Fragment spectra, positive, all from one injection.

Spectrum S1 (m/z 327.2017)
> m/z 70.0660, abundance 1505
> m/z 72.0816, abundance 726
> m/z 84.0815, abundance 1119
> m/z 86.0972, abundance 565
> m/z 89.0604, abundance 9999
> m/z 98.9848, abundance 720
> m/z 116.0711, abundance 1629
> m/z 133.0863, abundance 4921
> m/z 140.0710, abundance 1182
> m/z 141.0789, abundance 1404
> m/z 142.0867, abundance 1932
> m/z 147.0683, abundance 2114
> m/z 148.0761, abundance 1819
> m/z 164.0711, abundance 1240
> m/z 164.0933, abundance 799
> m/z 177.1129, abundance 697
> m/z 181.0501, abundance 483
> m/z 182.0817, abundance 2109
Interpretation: By mass alone: 116.0711 C5H10NO2+, 89.0604 C4H9O2+, 86.0972 C5H12N+, 84.0815 C5H10N+, 72.0816 C4H10N+, 70.0660 C4H8N+. Commonly read as 89.0604 (polyethylene glycol unit), 70.0660 (proline immonium), though other structures fit. Elutes at 572 s.

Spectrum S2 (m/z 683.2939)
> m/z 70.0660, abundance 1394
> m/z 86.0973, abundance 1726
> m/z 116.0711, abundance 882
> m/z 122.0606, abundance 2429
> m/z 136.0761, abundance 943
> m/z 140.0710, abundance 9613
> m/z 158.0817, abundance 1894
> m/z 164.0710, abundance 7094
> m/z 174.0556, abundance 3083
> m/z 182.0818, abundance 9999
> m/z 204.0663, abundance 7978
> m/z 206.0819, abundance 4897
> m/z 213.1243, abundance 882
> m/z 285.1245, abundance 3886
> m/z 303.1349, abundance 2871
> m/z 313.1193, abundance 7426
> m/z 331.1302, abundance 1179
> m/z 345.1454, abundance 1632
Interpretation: By mass alone: 116.0711 C5H10NO2+, 86.0973 C5H12N+, 70.0660 C4H8N+. Commonly read as 86.0973 (leucine or isoleucine immonium), though other structures fit. Elutes at 573 s.

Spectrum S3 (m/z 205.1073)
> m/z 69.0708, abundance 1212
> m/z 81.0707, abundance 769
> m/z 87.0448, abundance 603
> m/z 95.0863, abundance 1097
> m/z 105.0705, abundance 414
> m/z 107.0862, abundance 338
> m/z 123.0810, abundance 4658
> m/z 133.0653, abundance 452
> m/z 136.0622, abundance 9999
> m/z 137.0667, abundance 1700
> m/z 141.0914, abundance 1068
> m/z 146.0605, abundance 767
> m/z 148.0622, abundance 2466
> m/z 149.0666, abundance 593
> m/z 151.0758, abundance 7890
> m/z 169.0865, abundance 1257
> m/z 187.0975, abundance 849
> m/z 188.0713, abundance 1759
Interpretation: Likely formula C9H16O5 ([M+H]+, ion C9H17O5+). Elutes at 573 s.
Annotated peaks: 187.0975 C9H15O4+; 169.0865 C9H13O3+; 151.0758 C9H11O2+; 141.0914 C8H13O2+; 133.0653 C9H9O+; 123.0810 C8H11O+; 105.0705 C8H9+; 95.0863 C7H11+; 87.0448 C4H7O2+; 81.0707 C6H9+; 69.0708 C5H9+

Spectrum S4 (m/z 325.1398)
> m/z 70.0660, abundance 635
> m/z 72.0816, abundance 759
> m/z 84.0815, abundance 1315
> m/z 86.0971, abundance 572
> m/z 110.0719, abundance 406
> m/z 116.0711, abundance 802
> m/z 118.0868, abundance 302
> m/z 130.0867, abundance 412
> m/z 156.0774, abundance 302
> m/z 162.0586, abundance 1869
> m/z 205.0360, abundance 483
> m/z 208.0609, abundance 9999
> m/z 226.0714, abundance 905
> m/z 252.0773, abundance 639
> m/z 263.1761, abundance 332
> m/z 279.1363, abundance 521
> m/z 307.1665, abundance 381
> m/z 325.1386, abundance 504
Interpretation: Likely formula C15H20N2O6 ([M+H]+, ion C15H21N2O6+). Elutes at 573 s.
Annotated peaks: 325.1386 precursor; 279.1363 C14H19N2O4+; 226.0714 C10H12NO5+; 208.0609 C10H10NO4+; 130.0867 C6H12NO2+; 116.0711 C5H10NO2+; 86.0971 C5H12N+; 84.0815 C5H10N+; 72.0816 C4H10N+; 70.0660 C4H8N+

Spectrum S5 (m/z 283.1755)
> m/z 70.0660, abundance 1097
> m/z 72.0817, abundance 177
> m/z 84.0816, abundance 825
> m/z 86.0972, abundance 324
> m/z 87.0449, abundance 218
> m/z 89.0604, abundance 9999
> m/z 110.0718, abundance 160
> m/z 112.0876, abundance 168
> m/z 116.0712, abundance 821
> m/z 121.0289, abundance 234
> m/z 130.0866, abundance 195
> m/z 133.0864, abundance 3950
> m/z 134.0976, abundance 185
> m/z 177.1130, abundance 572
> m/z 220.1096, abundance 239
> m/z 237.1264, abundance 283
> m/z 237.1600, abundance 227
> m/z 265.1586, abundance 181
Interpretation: By mass alone: 116.0712 C5H10NO2+, 89.0604 C4H9O2+, 84.0816 C5H10N+, 70.0660 C4H8N+. Commonly read as 89.0604 (polyethylene glycol unit), though other structures fit. Elutes at 574 s.

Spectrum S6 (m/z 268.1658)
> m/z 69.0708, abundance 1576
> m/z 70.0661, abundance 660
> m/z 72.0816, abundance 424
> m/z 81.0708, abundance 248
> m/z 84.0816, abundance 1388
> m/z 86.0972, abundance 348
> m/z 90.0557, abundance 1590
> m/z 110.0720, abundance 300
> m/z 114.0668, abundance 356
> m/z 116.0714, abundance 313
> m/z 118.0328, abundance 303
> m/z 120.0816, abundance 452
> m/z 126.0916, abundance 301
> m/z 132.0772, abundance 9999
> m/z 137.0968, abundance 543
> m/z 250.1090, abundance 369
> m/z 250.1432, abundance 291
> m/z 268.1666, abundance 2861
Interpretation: Likely formula C13H21N3O3 ([M+H]+, ion C13H22N3O3+). Elutes at 574 s.
Annotated peaks: 268.1666 precursor; 137.0968 C9H13O+; 132.0772 C4H10N3O2+; 120.0816 C8H10N+; 90.0557 C3H8NO2+; 84.0816 C5H10N+; 72.0816 C4H10N+; 70.0661 C4H8N+; 69.0708 C5H9+

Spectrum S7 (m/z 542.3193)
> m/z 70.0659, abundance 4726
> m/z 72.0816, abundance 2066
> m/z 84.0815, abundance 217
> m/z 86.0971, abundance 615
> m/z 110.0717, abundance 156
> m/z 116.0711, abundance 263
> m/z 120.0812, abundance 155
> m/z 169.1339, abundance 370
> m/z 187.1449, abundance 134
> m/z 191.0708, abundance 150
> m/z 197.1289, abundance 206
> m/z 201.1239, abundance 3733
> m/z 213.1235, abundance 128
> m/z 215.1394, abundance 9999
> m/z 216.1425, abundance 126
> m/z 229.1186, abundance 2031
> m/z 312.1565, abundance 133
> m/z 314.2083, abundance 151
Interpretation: Tentatively CC(C)CC(N)C(=O)NC(CC(=O)O)C(=O)NC(C(=O)N1CCCC1C(=O)NC(C(=O)O)C(C)C)C(C)C or a related isomer (C25H43N5O8, [M+H]+). Elutes at 574 s.
Possible structures for C25H43N5O8 [M+H]+ (probability): CC(C)CC(N)C(=O)NC(CC(=O)O)C(=O)NC(C(=O)N1CCCC1C(=O)NC(C(=O)O)C(C)C)C(C)C 11%; CC(C)CC(NC(=O)C(N)CC(=O)O)C(=O)NC(C(=O)N1CCCC1C(=O)NC(C(=O)O)C(C)C)C(C)C (in silico) 5%; CCC(C)C(NC(=O)C(N)CC(=O)O)C(=O)NC(C(=O)N1CCCC1C(=O)NC(C(=O)O)C(C)C)C(C)C (in silico) 3%; other 81%
Annotated peaks: 229.1186 C10H17N2O4+; 215.1394 C10H19N2O3+; 201.1239 C9H17N2O3+; 86.0971 C5H12N+; 72.0816 C4H10N+; 70.0659 C4H8N+

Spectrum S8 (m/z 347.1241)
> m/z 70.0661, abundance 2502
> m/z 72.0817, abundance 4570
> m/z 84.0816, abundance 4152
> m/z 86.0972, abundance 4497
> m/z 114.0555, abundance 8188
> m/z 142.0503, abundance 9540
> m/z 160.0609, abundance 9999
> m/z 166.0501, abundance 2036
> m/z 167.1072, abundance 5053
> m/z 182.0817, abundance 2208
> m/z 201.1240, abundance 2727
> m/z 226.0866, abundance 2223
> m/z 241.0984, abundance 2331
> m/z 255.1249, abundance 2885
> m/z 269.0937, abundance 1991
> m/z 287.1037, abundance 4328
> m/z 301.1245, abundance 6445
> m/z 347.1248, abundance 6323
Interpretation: [M+Na]+ of C15H20N2O6; best candidate, uncertain: Quinoxalinedione + 2Methyl +, Cc1cc2[nH]c(=O)c(=O)n(CC(O)C(O)C(O)CO)c2cc1C. This ion alone may not settle the call. Elutes at 575 s.
Annotated peaks: 347.1248 precursor; 287.1037 C15H15N2O4+; 269.0937 C15H13N2O3+; 255.1249 C13H19O5+; 241.0984 C14H13N2O2+; 226.0866 C14H12NO2+; 201.1240 C9H17N2O3+; 182.0817 C9H12NO3+; 167.1072 C10H15O2+; 166.0501 C8H8NO3+; 160.0609 C6H10NO4+; 142.0503 C6H8NO3+; 114.0555 C5H8NO2+; 86.0972 C5H12N+; 84.0816 C5H10N+; 72.0817 C4H10N+; 70.0661 C4H8N+

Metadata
Organism: Mus musculus
Acquired on: Q-Exactive
Study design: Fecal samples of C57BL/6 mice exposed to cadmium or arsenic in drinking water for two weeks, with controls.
Sample metadata: method: nanoLC Q-Exactive positive DDA; strain: C57BL/6; time: 2 weeks exposure; medium: drinking water; material: feces
Dataset: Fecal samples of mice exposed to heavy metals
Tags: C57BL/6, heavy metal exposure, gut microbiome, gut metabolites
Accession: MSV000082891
